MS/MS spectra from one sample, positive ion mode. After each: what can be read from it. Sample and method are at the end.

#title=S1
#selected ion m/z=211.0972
- m/z 149.0580 (100) <C9H9O2+ loss of C2H6O2>
- m/z 105.0341 (41) <C7H5O+ benzoyl>
- m/z 211.1011 (15)
- m/z 125.9854 (10)
- m/z 149.0262 (9)
- m/z 148.9905 (8)
- m/z 150.0602 (7)
Result: Likely 2-(2-Hydroxyethoxy)ethyl benzoate, O=C(OCCOCCO)c1ccccc1 (C11H14O4, [M+H]+). Likely class: Benzene and substituted derivatives. (p = 0.74). RT = 5.4 min.
Ranked candidates for C11H14O4 [M+H]+: 2-(2-Hydroxyethoxy)ethyl benzoate, O=C(OCCOCCO)c1ccccc1 0.74; other 0.26

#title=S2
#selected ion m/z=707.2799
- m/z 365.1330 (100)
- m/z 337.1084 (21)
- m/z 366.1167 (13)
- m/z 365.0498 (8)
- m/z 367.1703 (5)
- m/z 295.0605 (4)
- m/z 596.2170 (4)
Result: [2M+Na]+ of C20H22O5; best candidate, uncertain: Di(propylene glycol) dibenzoate, CC(COCC(C)OC(=O)c1ccccc1)OC(=O)c1ccccc1. This ion alone may not settle the call. (p = 0.60). RT = 5.4 min

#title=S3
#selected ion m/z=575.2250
- m/z 337.1012 (100) <C18H18NaO5+>
- m/z 365.1345 (92)
- m/z 366.1424 (25)
- m/z 261.1122 (24)
- m/z 233.0677 (17) <C9H13O7+>
- m/z 338.1066 (12)
- m/z 261.0840 (8)
- m/z 338.0730 (7)
- m/z 339.2620 (6)
- m/z 573.7132 (6)
- m/z 337.0327 (5)
- m/z 235.0978 (5) <C13H15O4+>
- m/z 364.9539 (5)
- m/z 390.7864 (4)
- m/z 306.8531 (4)
Result: Ion C31H36NaO9+, likely [M+Na]+ of C31H36O9; structure open. (p = 0.76). RT = 5.5 min

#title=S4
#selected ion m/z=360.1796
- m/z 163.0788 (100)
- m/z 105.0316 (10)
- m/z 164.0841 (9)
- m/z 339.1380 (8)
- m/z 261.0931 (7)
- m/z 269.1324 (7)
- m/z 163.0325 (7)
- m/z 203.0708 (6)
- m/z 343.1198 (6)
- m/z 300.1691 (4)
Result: Ion formula C20H26NO5+; adduct and structure open. A better scan would help confirm this. Much of the strong signal is not assigned to this ion. RT = 5.6 min

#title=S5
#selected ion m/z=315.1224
- m/z 149.0604 (100) <C9H9O2+>
- m/z 150.0654 (16)
- m/z 105.0338 (12) <C7H5O+ benzoyl>
Result: Likely Diethylene glycol dibenzoate, O=C(OCCOCCOC(=O)c1ccccc1)c1ccccc1 (C18H18O5, [M+H]+). (p = 0.84). RT = 5.8 min.
Ranked candidates for C18H18O5 [M+H]+: Diethylene glycol dibenzoate, O=C(OCCOCCOC(=O)c1ccccc1)c1ccccc1 0.84; other 0.16

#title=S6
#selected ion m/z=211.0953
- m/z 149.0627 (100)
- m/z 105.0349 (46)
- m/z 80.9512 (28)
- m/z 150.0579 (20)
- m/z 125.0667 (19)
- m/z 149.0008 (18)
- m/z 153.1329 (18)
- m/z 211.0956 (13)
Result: Ion formula C11H15O4+; adduct and structure open. A better scan would help confirm this. Much of the strong signal is not assigned to this ion. RT = 5.9 min

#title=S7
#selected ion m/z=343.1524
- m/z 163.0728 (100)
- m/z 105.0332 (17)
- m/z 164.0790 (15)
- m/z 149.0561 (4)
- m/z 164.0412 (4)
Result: Ion formula C20H23O5+; adduct and structure open. A better scan would help confirm this. Much of the strong signal is not assigned to this ion. RT = 6.0 min

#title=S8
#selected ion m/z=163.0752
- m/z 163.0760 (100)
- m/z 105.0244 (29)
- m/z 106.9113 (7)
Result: Tentative composition C10H11O2+. A better scan would help confirm this. RT = 6.0 min

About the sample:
MS platform: maXis
Run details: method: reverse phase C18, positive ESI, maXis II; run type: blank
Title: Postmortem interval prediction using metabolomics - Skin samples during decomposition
